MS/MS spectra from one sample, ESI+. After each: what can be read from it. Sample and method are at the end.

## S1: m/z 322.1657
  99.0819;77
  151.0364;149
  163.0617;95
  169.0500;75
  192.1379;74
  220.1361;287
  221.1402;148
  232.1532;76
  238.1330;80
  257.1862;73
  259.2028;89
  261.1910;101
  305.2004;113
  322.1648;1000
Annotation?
Fragments with one fitting formula: 99.0819 C6H11O+. No formula scored well. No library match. Eluted at 4.1 min.

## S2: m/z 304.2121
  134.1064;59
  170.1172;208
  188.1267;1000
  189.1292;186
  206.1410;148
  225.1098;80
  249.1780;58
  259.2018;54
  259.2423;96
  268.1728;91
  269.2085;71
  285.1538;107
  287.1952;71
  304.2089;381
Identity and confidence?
Formula candidates: C15H30NO5+ (38% of fragment height). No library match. Eluted at 4.2 min.

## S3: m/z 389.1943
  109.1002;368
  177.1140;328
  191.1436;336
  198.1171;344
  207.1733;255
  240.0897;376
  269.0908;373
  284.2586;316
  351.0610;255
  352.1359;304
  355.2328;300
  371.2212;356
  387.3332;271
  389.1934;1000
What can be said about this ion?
Tentative composition C20H30NaO6+. This ion alone may not settle the call. Some main peaks are unassigned, so the spectrum may be mixed. Eluted at 4.3 min.

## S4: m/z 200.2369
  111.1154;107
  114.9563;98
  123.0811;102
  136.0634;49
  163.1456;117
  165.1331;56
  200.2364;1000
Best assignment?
Tentative composition C13H30N+. Eluted at 4.3 min.

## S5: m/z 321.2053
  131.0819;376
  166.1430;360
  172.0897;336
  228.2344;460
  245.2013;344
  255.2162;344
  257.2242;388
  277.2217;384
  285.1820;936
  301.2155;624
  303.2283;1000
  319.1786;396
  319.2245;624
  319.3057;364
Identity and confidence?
Tentative composition C19H29O4+. A better scan would help confirm this. Some main peaks are unassigned, so the spectrum may be mixed. Eluted at 4.4 min.

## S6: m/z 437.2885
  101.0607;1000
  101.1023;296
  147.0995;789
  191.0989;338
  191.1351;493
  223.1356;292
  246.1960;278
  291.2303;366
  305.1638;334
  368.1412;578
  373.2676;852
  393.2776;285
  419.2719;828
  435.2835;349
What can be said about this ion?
Tentative composition C25H41O6+. A better scan would help confirm this. Some main peaks are unassigned, so the spectrum may be mixed. Eluted at 4.6 min.

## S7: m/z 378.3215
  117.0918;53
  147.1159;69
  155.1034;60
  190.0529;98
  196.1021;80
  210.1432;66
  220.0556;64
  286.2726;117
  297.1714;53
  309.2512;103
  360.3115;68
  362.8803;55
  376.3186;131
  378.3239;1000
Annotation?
Mass differences fit H2O to 360.3115. No formula scored well. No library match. Eluted at 4.7 min.

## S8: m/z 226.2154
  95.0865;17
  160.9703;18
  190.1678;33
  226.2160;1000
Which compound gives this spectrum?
Tentative composition C14H28NO+. A better scan would help confirm this. Eluted at 4.9 min.

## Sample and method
Species: Homo sapiens
Acquired on: maXis
Preparation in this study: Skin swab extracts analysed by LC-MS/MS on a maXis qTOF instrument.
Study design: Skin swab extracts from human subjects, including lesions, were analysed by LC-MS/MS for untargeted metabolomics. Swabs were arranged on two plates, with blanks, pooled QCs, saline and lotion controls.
Material: skin swab extract
Data set: skin swabs
Tags: skin swabs, lesions
Repository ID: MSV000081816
